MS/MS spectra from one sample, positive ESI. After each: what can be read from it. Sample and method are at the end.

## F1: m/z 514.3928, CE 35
71.0855 (252) [C5H11+]
73.0283 (107) [C3H5O2+]
73.0646 (73) [C4H9O+]
85.1011 (128) [C6H13+]
87.0441 (83) [C4H7O2+]
89.0596 (1000) [C4H9O2+]
133.0858 (667)
177.1121 (221) [C8H17O4+]
199.1247 (74)
221.1384 (74) [C10H21O5+]
305.6959 (71)
336.8019 (94)
479.3367 (182)
497.3673 (88) [C25H53O9+ (loss of NH3)]
Interpretation: Likely formula C25H52O9 ([M+NH4]+, ion C25H56NO9+). This scan alone may not settle the call. Observed at 2.1 min.
Structure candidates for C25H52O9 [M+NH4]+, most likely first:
- 0.45 CCCCCCCCCOCCOCCOCCOCCOCCOCCOCCOCCO
- 0.55 other

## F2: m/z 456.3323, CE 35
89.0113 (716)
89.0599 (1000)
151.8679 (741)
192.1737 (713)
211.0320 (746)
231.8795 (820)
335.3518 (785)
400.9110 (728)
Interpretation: Ion formula probably C25H46NO6+. Observed at 2.1 min.

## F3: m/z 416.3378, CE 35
73.0283 (240) [C3H5O2+]
76.0059 (129)
89.0596 (224)
95.0855 (182) [C7H11+]
183.1375 (150) [C11H19O2+]
210.2493 (136)
279.2327 (182)
353.2691 (1000) [C21H37O4+ (loss of C2H9NO)]
407.1622 (130)
Interpretation: Ion formula probably C23H46NO5+. Observed at 2.1 min.
Structure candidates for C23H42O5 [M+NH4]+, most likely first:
- 0.22 diethyl 2,2,14,14-tetramethyl-8-oxopentadecanedioate, CCOC(=O)C(C)(C)CCCCCC(=O)CCCCCC(C)(C)C(=O)OCC
- 0.07 diethyl 2,2,12,12-tetramethyl-8-oxopentadecanedioate, CCOC(=O)CCC(C)(C)CCCC(=O)CCCCCC(C)(C)C(=O)OCC
- 0.05 diethyl 2-(1-hydroxyhexadecylidene)propanedioate, CCCCCCCCCCCCCCCC(O)=C(C(=O)OCC)C(=O)OCC
- 0.04 diethyl 3,3,13,13-tetramethyl-8-oxopentadecanedioate, CCOC(=O)CC(C)(C)CCCCC(=O)CCCCC(C)(C)CC(=O)OCC
- 0.62 other

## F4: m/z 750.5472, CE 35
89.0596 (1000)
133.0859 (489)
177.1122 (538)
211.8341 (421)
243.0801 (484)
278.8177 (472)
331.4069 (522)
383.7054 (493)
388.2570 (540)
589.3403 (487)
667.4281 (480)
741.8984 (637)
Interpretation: Ion formula probably C43H77NO7P+. This scan alone may not settle the call. Observed at 2.2 min.

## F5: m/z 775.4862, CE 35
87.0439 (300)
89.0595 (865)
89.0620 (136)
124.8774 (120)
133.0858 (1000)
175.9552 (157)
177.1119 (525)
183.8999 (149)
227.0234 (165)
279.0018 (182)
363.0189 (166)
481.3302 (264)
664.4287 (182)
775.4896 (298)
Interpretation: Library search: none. No confident formula. By mass alone: 89.0595 C4H9O2+, 87.0439 C4H7O2+. Often a marker: 89.0595 (polyethylene glycol unit); isomers are possible. Observed at 2.2 min.

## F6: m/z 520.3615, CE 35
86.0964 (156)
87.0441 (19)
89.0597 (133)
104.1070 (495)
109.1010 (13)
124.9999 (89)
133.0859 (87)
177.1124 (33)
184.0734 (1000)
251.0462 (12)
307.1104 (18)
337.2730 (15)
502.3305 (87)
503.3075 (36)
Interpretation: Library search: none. Ranked ion formulas (unconfirmed): C28H51NNaO6+, score 0.23; C30H50NO6+, score 0.17. By mass alone: 104.1070 C5H14NO+, 89.0597 C4H9O2+, 86.0964 C5H12N+. Often a marker: 104.1070 (choline); isomers are possible. Observed at 2.3 min.

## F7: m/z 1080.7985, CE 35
113.8431 (197)
117.0910 (338) [C6H13O2+]
133.0858 (1000)
145.8092 (234)
165.9707 (247)
177.1118 (598) [C8H17O4+]
326.3780 (496) [C22H48N+]
440.6851 (349)
450.3996 (315)
459.3791 (283)
548.8141 (319)
754.7878 (368)
1064.7709 (403) [C53H110NO19+ (loss of CH4)]
Interpretation: Ion formula probably C54H114NO19+. The call may need more than this one scan. Observed at 2.3 min.

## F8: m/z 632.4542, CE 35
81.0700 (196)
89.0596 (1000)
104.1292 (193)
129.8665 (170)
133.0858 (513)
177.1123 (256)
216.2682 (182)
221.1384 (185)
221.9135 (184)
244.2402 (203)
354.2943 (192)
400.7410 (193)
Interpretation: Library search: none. Ranked ion formulas (unconfirmed): C34H66NO7S+, score 0.39. By mass alone: 89.0596 C4H9O2+, 81.0700 C6H9+. Often a marker: 89.0596 (polyethylene glycol unit); isomers are possible. Observed at 2.3 min.

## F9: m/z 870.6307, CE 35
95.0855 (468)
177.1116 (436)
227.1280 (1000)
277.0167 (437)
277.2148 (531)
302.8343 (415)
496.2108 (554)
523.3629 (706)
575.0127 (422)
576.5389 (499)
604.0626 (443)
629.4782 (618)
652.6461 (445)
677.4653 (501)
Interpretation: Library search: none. No confident formula. By mass alone: 95.0855 C7H11+. Observed at 2.3 min.

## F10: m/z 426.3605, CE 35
85.0285 (791) [C4H5O2+]
86.0960 (380) [C5H12N+]
89.0597 (1000)
133.0860 (921)
164.9204 (442)
201.1641 (593) [C15H21+]
219.1622 (496) [C14H21NO+•]
284.9512 (493)
357.7333 (457)
Interpretation: A weak lead: CAR 18:1, C25H48NO4, [M]+. This scan alone may not settle the call. Observed at 2.4 min.

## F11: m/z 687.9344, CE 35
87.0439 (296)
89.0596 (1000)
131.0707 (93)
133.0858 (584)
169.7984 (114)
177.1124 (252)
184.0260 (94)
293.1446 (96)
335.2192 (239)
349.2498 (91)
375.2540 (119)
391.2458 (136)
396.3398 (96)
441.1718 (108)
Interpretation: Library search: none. No confident formula. By mass alone: 131.0707 C6H11O3+, 89.0596 C4H9O2+, 87.0439 C4H7O2+. Often a marker: 89.0596 (polyethylene glycol unit); isomers are possible. The spectrum may be mixed. Observed at 2.4 min.

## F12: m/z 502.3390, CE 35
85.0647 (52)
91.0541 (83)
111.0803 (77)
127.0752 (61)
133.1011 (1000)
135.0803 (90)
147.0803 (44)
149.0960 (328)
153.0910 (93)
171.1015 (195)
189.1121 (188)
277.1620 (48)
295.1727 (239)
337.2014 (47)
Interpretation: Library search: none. No confident formula. By mass alone: 149.0960 C10H13O+, 91.0541 C7H7+. The spectrum may be mixed. Observed at 2.4 min.

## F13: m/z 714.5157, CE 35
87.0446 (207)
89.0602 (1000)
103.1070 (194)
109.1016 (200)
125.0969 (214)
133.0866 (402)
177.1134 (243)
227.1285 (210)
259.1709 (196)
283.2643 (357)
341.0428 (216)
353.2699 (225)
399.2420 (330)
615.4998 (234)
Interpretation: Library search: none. No confident formula. By mass alone: 109.1016 C8H13+, 89.0602 C4H9O2+, 87.0446 C4H7O2+. Often a marker: 89.0602 (polyethylene glycol unit); isomers are possible. The spectrum may be mixed. Observed at 2.5 min.

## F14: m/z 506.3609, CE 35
71.0853 (62) [C5H11+]
73.0283 (51) [C3H5O2+]
85.1009 (55) [C6H13+]
86.0962 (270) [C5H12N+]
87.0440 (47) [C4H7O2+]
89.0595 (367)
104.1068 (446) [C5H14NO+]
124.9996 (252) [C2H6O4P+]
133.0857 (221)
177.1120 (78)
181.0260 (86) [C5H10O5P+]
184.0732 (290) [C5H15NO4P+]
240.0995 (75) [C8H19NO5P+]
506.3608 (1000) [C26H53NO6P+ (precursor)]
Interpretation: Probably LPC O-18:2, C26H52NO6P, as [M+H]+. The spectrum may be mixed. Observed at 2.6 min.

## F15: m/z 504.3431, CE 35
86.0963 (110) [C5H12N+]
89.0595 (130)
104.1068 (472) [C5H14NO+]
133.0858 (51)
146.9816 (57) [C2H5NaO4P+]
182.7966 (25)
217.0900 (34)
286.2178 (25)
298.8407 (25)
422.0372 (28)
445.2695 (1000) [C21H43NaO6P+ (loss of C3H9N)]
496.4857 (28)
497.5576 (37)
504.3428 (604) [C24H52NNaO6P+ (precursor)]
Interpretation: A weak lead: LPC O-16:0, C24H52NO6P, [M+Na]+. Observed at 2.6 min.

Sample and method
Source: Homo sapiens
Acquired on: Obitrap ID-X Tribrid
Study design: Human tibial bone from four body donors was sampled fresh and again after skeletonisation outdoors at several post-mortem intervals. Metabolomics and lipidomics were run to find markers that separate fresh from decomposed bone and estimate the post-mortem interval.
Clinical group: deceased body donor
Decomposition stage: Fresh
Material: tibial bone
Method: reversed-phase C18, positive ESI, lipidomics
Time: 2-10 days (fresh, pre-placement)
Dataset: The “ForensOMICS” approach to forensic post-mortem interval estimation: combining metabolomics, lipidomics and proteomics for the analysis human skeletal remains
